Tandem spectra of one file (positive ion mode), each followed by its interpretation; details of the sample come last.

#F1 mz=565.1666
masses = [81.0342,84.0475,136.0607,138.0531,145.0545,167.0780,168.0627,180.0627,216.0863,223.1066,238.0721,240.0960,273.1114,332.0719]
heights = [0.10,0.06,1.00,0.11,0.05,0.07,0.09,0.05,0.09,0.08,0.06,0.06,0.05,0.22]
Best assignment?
Ion formula probably C20H26N10O8P+. It comes off at 2.4 min.
Fragment ions: 136.0607 C4H10NO4+; 81.0342 C5H5O+
Possible structures for C20H25N10O8P [M+H]+ (probability): dApdA, Nc1ncnc2c1ncn2C1CC(O)C(COP(=O)(O)OC2CC(n3cnc4c(N)ncnc43)OC2CO)O1 (0.22); Cc1cn(C2CC(N=[N+]=[N-])C(COP(=O)(O)OCC3CCC(n4cnc5c(N)ncnc54)O3)O2)c(=O)[nH]c1=O (0.11); Nc1ncnc2c1ncn2C1CC(O)C(COP(=O)(O)OCC2OC(n3cnc4c(N)ncnc43)CC2O)O1 (0.09); none of these (0.58)

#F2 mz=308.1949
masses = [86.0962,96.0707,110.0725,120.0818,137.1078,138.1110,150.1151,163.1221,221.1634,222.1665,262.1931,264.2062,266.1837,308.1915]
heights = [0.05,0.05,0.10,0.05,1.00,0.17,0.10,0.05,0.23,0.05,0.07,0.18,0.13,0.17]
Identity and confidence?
Ion C16H26N3O3+, likely [M+H]+ of C16H25N3O3; structure open. This scan alone may not settle the call. It comes off at 2.5 min.
Fragment ions: 264.2062 C15H26N3O+ loss of CO2; 262.1931 C15H24N3O+ loss of CH2O2; 150.1151 C9H14N2+•; 137.1078 C8H13N2+; 120.0818 C8H10N+; 86.0962 C5H12N+

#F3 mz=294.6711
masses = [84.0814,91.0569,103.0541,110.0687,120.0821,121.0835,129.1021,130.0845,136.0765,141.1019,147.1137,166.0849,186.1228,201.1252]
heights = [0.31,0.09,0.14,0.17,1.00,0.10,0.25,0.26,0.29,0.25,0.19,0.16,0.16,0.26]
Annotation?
Fragments with one fitting formula: 84.0814 C5H10N+. No formula scored well. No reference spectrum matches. It comes off at 2.5 min.

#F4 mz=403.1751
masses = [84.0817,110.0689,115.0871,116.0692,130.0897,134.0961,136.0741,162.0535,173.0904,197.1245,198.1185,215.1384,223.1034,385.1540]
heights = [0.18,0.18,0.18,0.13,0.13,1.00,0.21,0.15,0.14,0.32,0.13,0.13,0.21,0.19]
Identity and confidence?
Fragments with one fitting formula: 134.0961 C9H12N+, 115.0871 C5H11N2O+, 84.0817 C5H10N+. No formula scored well. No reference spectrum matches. It comes off at 2.5 min.

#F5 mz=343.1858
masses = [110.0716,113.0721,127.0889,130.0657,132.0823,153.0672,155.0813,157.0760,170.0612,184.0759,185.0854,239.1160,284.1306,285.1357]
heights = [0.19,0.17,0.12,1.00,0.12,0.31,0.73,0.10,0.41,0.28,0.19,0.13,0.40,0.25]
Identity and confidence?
Tentatively NC(N)=NCCCC1NC(=O)C(Cc2c[nH]c3ccccc23)NC1=O or a related isomer (C17H22N6O2, [M+H]+). Likely class: Indoles and derivatives. This scan alone may not settle the call. It comes off at 2.6 min.
Fragment ions: 285.1357 C15H17N4O2+ loss of C2H6N2; 239.1160 C13H13N5+•; 184.0759 C12H10NO+; 170.0612 C11H8NO+; 157.0760 C10H9N2+; 155.0813 C7H11N2O2+; 153.0672 C7H9N2O2+; 130.0657 C9H8N+; 113.0721 C5H9N2O+; 110.0716 C5H8N3+
Possible structures for C17H22N6O2 [M+H]+ (probability): NC(N)=NCCCC1NC(=O)C(Cc2c[nH]c3ccccc23)NC1=O (0.54); none of these (0.46)

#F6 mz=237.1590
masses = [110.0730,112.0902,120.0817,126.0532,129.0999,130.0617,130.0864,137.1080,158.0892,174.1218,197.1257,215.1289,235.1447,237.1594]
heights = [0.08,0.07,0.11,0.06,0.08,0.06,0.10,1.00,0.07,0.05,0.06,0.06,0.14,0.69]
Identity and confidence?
Ion C13H21N2O2+, likely [M+H]+ of C13H20N2O2; structure open. It comes off at 2.6 min.
Fragment ions: 237.1594 C13H21N2O2+ (precursor); 137.1080 C8H13N2+; 130.0864 C6H12NO2+; 120.0817 C8H10N+

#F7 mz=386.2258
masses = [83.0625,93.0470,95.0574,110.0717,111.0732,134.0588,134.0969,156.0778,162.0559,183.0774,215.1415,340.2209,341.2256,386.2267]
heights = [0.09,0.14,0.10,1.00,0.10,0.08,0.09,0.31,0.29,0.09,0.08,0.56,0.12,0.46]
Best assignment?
Neutral losses: CH2O2 to 340.2209. Fragments with one fitting formula: 134.0969 C9H12N+. No formula scored well. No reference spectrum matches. It comes off at 2.8 min.

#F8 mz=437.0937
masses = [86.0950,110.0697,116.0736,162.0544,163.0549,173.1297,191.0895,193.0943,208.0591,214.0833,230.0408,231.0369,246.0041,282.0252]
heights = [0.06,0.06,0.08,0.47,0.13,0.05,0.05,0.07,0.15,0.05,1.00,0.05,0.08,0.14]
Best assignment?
Ion formula probably C20H18N2NaO8+. This scan alone may not settle the call. It comes off at 2.8 min.
Fragment ions: 282.0252 C11H8NO8+; 231.0369 C9H8N2NaO4+; 214.0833 C11H13NNaO2+; 208.0591 C8H11NNaO4+; 162.0544 C9H8NO2+

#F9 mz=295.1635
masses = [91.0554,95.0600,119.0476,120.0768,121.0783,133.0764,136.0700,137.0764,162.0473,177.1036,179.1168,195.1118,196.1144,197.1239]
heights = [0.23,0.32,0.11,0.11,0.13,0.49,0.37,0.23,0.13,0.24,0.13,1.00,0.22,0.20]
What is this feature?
Fragments with one fitting formula: 95.0600 C5H7N2+, 91.0554 C7H7+. No formula scored well. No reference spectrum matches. It comes off at 2.9 min.

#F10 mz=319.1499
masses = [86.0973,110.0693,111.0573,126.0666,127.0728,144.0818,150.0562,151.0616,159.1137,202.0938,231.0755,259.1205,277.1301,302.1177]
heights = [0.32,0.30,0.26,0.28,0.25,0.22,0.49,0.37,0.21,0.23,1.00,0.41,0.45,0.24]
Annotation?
Ion C14H19N6O3+, likely [M+H]+ of C14H18N6O3; structure open. This scan alone may not settle the call. It comes off at 2.9 min.
Fragment ions: 277.1301 C13H17N4O3+ loss of CH2N2; 259.1205 C13H15N4O2+ loss of CH4N2O; 202.0938 C6H12N5O3+; 159.1137 C7H15N2O2+; 151.0616 C6H7N4O+; 150.0562 C8H8NO2+; 144.0818 C10H10N+; 126.0666 C5H8N3O+; 86.0973 C5H12N+

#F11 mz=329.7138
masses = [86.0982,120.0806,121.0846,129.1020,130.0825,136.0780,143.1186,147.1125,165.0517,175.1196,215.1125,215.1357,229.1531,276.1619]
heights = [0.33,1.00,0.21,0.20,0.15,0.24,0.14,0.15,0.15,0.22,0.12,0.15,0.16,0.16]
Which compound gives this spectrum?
Fragments with one fitting formula: 120.0806 C8H10N+. No formula scored well. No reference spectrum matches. It comes off at 3.0 min.

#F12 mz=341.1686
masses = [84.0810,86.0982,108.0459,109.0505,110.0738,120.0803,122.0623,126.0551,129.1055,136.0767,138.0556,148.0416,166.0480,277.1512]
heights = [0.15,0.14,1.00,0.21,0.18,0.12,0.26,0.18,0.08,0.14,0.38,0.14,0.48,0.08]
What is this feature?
Fragments with one fitting formula: 136.0767 C8H10NO+, 84.0810 C5H10N+. No formula scored well. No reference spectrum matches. It comes off at 3.0 min.

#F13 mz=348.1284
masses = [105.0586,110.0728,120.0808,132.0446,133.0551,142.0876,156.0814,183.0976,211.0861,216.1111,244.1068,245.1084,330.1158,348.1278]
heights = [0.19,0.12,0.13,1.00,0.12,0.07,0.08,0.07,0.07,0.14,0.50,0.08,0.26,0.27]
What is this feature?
Fragments with one fitting formula: 156.0814 C11H10N+, 142.0876 C7H12NO2+, 120.0808 C8H10N+. No formula scored well. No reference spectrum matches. It comes off at 3.0 min.

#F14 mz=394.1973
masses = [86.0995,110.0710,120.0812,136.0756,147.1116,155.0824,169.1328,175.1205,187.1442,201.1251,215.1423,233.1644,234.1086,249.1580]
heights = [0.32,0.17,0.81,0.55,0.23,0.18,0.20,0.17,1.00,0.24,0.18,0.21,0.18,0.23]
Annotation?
Fragments with one fitting formula: 120.0812 C8H10N+, 110.0710 C5H8N3+. No formula scored well. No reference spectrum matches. It comes off at 3.0 min.

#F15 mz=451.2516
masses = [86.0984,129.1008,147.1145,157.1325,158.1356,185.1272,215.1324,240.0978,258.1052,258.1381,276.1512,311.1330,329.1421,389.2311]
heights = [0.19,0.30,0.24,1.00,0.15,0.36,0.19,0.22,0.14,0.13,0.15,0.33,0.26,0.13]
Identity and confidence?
No formula scored well. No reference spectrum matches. It comes off at 3.0 min.

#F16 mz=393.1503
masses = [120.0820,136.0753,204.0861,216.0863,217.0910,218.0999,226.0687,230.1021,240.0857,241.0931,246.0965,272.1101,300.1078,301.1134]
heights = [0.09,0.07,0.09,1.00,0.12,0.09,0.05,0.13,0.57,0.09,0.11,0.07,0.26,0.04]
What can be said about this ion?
Tentatively COC(=O)NC(C(=O)OC)C(O)Cc1c(C)nc2n(C)c3nc[nH]c3c(=O)n12 (C16H20N6O6, [M+H]+). It comes off at 3.1 min.
Fragment ions: 241.0931 C9H13N4O4+; 230.1021 C10H16NO5+; 216.0863 C9H14NO5+; 204.0861 C8H14NO5+; 136.0753 C8H10NO+; 120.0820 C8H10N+
Possible structures for C16H20N6O6 [M+H]+ (probability): COC(=O)NC(C(=O)OC)C(O)Cc1c(C)nc2n(C)c3nc[nH]c3c(=O)n12 (0.63); COC(=O)NC(CC(O)c1c(C)nc2n(C)c3nc[nH]c3c(=O)n12)C(=O)OC (in silico) (0.03); none of these (0.34)

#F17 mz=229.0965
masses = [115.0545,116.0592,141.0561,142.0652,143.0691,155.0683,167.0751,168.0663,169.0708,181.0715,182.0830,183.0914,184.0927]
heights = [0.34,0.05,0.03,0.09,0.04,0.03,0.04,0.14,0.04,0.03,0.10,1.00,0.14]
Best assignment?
[M+H]+ of C13H12N2O2, probably CC1=NC(C(=O)O)Cc2c1[nH]c1ccccc21. It comes off at 3.1 min.
Fragment ions: 183.0914 C12H11N2+ loss of CH2O2; 182.0830 C12H10N2+•; 142.0652 C10H8N+ loss of C3H5NO2; 115.0545 C9H7+
Possible structures for C13H12N2O2 [M+H]+ (probability): CC1=NC(C(=O)O)Cc2c1[nH]c1ccccc21 (0.71); none of these (0.29)

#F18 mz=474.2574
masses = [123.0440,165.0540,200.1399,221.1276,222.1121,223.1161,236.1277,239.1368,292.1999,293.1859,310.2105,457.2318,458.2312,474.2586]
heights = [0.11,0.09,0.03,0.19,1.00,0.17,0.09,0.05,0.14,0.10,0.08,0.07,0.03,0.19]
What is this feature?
Tentatively NCCCN(CCCCNC(=O)CCc1ccc(O)c(O)c1)C(=O)CCc1ccc(O)c(O)c1 or a related isomer (C25H35N3O6, [M+H]+). This scan alone may not settle the call. It comes off at 3.1 min.
Fragment ions: 474.2586 C25H36N3O6+ (precursor); 457.2318 C25H33N2O6+ loss of NH3; 293.1859 C16H25N2O3+; 236.1277 C13H18NO3+; 222.1121 C12H16NO3+; 221.1276 C12H17N2O2+; 165.0540 C9H9O3+; 123.0440 C7H7O2+
Possible structures for C25H35N3O6 [M+H]+ (probability): Di-dihydrocaffeoyl spermidine, O=C(CCc1ccc(O)c(O)c1)NCCCCNCCCNC(=O)CCc1ccc(O)c(O)c1 (0.20); NCCCCN(CCCNC(=O)CCc1ccc(O)c(O)c1)C(=O)CCc1ccc(O)c(O)c1 (0.16); NCCCN(CCCCNC(=O)CCc1ccc(O)c(O)c1)C(=O)CCc1ccc(O)c(O)c1 (0.14); none of these (0.50)

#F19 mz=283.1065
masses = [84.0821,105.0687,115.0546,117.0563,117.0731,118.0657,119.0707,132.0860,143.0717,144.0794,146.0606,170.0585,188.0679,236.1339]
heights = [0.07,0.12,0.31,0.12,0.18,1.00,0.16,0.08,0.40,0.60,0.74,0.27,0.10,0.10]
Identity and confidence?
Ion C16H15N2O3+, likely [M+H]+ of C16H14N2O3; structure open. It comes off at 3.1 min.
Fragment ions: 146.0606 C9H8NO+; 118.0657 C8H8N+; 115.0546 C9H7+
Possible structures for C16H14N2O3 [M+H]+ (probability): O=C(O)c1ccc(=O)n(CCc2c[nH]c3ccccc23)c1 (0.07); O=C(O)C(Cc1c[nH]c2ccccc12)N=Cc1ccco1 (0.07); none of these (0.86)

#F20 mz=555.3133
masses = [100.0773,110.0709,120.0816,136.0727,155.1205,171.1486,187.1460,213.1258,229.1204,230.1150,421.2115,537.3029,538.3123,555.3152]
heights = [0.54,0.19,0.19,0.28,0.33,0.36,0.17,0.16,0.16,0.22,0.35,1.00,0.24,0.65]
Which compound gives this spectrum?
Fragments with one fitting formula: 120.0816 C8H10N+, 110.0709 C5H8N3+. No formula scored well. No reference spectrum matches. It comes off at 3.1 min.

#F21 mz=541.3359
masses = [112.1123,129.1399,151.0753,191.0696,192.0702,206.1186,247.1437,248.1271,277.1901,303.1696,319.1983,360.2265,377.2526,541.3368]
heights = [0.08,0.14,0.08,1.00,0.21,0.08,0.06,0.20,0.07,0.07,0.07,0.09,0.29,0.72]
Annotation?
Ion C30H45N4O5+, likely [M+H]+ of C30H44N4O5; structure open. It comes off at 3.2 min.
Fragment ions: 541.3368 C30H45N4O5+ (precursor); 360.2265 C20H30N3O3+; 319.1983 C13H27N4O5+; 303.1696 C17H23N2O3+; 277.1901 C16H25N2O2+; 247.1437 C14H19N2O2+; 206.1186 C12H16NO2+; 151.0753 C9H11O2+; 129.1399 C7H17N2+; 112.1123 C7H14N+

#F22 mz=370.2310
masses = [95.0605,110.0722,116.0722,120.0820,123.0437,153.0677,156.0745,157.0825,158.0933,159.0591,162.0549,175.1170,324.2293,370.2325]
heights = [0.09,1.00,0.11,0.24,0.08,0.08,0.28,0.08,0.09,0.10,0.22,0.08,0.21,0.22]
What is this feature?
Ion formula probably C18H32N3O5+. This scan alone may not settle the call. It comes off at 3.2 min.
Fragment ions: 370.2325 C18H32N3O5+ (precursor); 324.2293 C17H30N3O3+ loss of CH2O2; 162.0549 C9H8NO2+; 158.0933 C6H12N3O2+; 123.0437 C7H7O2+; 120.0820 C8H10N+; 110.0722 C5H8N3+; 95.0605 C5H7N2+

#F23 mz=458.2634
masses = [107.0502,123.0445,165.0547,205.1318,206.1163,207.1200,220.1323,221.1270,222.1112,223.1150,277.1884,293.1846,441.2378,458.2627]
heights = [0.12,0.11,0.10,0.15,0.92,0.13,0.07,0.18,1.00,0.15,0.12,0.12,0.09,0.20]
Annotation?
Ion C25H36N3O5+, likely [M+H]+ of C25H35N3O5; structure open. Likely class: Phenols. It comes off at 3.2 min.
Fragment ions: 458.2627 C25H36N3O5+ (precursor); 441.2378 C25H33N2O5+ loss of NH3; 293.1846 C16H25N2O3+; 220.1323 C13H18NO2+; 165.0547 C9H9O3+; 123.0445 C7H7O2+; 107.0502 C7H7O+

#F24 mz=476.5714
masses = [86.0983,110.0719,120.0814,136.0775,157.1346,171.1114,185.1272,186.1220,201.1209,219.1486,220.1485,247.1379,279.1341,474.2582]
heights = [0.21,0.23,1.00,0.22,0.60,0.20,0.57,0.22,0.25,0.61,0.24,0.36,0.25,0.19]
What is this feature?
Fragments with one fitting formula: 157.1346 C8H17N2O+, 120.0814 C8H10N+. No formula scored well. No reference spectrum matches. It comes off at 3.3 min.

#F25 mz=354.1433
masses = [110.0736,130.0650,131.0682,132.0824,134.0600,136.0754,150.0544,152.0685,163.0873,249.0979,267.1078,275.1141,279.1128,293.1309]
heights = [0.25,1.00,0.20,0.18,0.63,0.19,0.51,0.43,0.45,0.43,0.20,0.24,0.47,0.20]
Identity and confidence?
Ion formula probably C19H20N3O4+. It comes off at 3.3 min.
Fragment ions: 293.1309 C18H17N2O2+ loss of CH3NO2; 279.1128 C17H15N2O2+ loss of C2H5NO2; 275.1141 C15H17NO4+•; 163.0873 C9H11N2O+; 150.0544 C8H8NO2+; 136.0754 C8H10NO+; 134.0600 C8H8NO+; 130.0650 C9H8N+
Possible structures for C19H19N3O4 [M+H]+ (probability): Cc1ncc(CO)c(C2NC(C(=O)O)Cc3c2[nH]c2ccccc32)c1O (0.10); Cc1ncc(CO)c(C=NC(Cc2c[nH]c3ccccc23)C(=O)O)c1O (0.05); none of these (0.85)

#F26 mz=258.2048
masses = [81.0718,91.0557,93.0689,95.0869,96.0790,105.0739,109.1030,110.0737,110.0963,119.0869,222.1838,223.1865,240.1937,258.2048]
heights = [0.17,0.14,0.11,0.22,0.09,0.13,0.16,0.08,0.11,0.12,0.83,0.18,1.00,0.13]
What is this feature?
Ion formula probably C14H28NO3+. This scan alone may not settle the call. It comes off at 3.3 min.

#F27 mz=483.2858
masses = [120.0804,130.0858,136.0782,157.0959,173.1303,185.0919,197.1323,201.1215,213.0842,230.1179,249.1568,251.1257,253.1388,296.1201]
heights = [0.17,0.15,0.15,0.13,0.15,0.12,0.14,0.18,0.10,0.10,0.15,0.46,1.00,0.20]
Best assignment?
Fragments with one fitting formula: 120.0804 C8H10N+. No formula scored well. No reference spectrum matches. It comes off at 3.3 min.

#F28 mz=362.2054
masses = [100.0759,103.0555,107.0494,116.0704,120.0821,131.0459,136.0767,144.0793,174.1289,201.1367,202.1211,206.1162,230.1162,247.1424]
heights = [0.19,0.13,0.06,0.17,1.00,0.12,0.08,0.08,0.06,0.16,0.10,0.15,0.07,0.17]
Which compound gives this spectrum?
Ion formula probably C19H28N3O4+. It comes off at 3.3 min.
Fragment ions: 174.1289 C12H16N+; 136.0767 C8H10NO+; 131.0459 C4H7N2O3+; 120.0821 C8H10N+; 116.0704 C5H10NO2+; 107.0494 C7H7O+; 103.0555 C8H7+; 100.0759 C5H10NO+
Possible structures for C19H27N3O4 [M+H]+ (probability): Phe-Val-Pro, CC(C)C(NC(=O)C(N)Cc1ccccc1)C(=O)N1CCCC1C(=O)O (0.14); Val-Phe-Pro, CC(C)C(N)C(=O)NC(Cc1ccccc1)C(=O)N1CCCC1C(=O)O (0.05); none of these (0.81)

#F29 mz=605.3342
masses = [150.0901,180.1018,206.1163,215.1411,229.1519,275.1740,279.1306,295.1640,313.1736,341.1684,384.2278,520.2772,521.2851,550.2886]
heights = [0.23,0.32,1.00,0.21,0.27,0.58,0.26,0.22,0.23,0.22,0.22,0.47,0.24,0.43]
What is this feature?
Ion C27H49N4O11+, likely [M+H]+ of C27H48N4O11; structure open. This scan alone may not settle the call. It comes off at 3.4 min.
Fragment ions: 550.2886 C23H42N4O11+•; 520.2772 C24H42NO11+ loss of C3H7N3; 341.1684 C11H25N4O8+; 313.1736 C10H25N4O7+; 295.1640 C15H23N2O4+; 279.1306 C9H19N4O6+; 215.1411 C13H17N3+•; 180.1018 C10H14NO2+; 150.0901 C7H10N4+•

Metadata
Sample origin: Mus musculus
MS platform: maXis 4G
Extract: methanol-water (7:3)
Treatment: glycocholic acid gavage
Material: feces
Data set: Bile acids gavage experiment
Keywords: bile acids, mice
